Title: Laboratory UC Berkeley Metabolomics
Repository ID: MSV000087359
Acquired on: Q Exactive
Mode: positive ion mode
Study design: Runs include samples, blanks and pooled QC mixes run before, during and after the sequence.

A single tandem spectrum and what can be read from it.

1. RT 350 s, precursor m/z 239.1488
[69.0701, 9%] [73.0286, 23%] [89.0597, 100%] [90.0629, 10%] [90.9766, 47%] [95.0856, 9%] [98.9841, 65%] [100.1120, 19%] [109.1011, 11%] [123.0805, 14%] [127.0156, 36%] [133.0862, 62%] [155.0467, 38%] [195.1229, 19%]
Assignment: [M+H]+ of C10H22O6; probably pentaethylene glycol, OCCOCCOCCOCCOCCO or a near isomer. Confidence 0.78.
Chance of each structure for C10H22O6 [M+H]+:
- 31% pentaethylene glycol, OCCOCCOCCOCCOCCO
- 69% none of these
Annotated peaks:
- 69.0701: C5H9+ (loss of C5H14O6)
- 73.0286: C3H5O2+ (loss of C7H18O4)
- 89.0597: C4H9O2+ (loss of C6H14O4)
- 95.0856: C7H11+ (loss of C3H12O6)
- 109.1011: C8H13+ (loss of C2H10O6)
- 123.0805: C8H11O+ (loss of C2H12O5)
- 133.0862: C6H13O3+ (loss of C4H10O3)
- 195.1229: C8H19O5+ (loss of C2H4O)
